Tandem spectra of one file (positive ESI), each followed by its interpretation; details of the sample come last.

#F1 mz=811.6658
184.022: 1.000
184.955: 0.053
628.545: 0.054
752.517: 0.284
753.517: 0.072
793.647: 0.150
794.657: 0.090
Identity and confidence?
Best ion formula, uncertain: C47H92N2O6P+. A better scan would help confirm this. Some main peaks are unassigned, so the spectrum may be mixed. tR 1332 s.

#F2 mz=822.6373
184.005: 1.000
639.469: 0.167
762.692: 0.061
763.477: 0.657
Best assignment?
Best ion formula, uncertain: C48H89NO7P+. A better scan would help confirm this. Some main peaks are unassigned, so the spectrum may be mixed. tR 1306 s.

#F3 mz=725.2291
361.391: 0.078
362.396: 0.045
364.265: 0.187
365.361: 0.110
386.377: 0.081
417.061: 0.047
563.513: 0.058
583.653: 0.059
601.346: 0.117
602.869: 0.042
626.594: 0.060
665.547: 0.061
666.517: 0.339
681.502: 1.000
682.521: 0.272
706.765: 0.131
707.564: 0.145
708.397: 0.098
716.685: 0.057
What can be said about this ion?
Best ion formula, uncertain: C33H41O18+. A better scan would help confirm this. Some main peaks are unassigned, so the spectrum may be mixed. tR 1302 s.

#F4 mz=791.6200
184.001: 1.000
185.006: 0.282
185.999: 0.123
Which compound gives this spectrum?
Best ion formula, uncertain: C47H84NO8+. tR 1333 s.

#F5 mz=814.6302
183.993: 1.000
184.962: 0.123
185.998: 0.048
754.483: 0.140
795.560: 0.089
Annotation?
Best ion formula, uncertain: C46H89NO8P+. A better scan would help confirm this. tR 1331 s.

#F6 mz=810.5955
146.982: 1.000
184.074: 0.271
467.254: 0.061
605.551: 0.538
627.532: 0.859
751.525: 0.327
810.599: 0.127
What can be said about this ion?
Best ion formula, uncertain: C44H86NNaO8P+. A better scan would help confirm this. (p = 0.86). tR 1329 s.
Fragment ions: 146.982 C2H5NaO4P+ | 467.254 C23H41NaO6P+ | 605.551 C39H73O4+ | 627.532 C39H72NaO4+ loss of C5H14NO4P | 751.525 C41H77NaO8P+ loss of C3H9N | 810.599 C44H86NNaO8P+ (precursor)

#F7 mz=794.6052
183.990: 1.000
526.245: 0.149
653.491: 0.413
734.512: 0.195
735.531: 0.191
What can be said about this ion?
Best ion formula, uncertain: C46H85NO7P+. tR 1301 s.

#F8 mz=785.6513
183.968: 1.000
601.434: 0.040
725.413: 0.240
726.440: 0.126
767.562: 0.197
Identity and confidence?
Best ion formula, uncertain: C45H90N2O6P+. A better scan would help confirm this. tR 1322 s.

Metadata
Organism or sample type: Homo sapiens
Instrument: LTQ Velos ETD
Study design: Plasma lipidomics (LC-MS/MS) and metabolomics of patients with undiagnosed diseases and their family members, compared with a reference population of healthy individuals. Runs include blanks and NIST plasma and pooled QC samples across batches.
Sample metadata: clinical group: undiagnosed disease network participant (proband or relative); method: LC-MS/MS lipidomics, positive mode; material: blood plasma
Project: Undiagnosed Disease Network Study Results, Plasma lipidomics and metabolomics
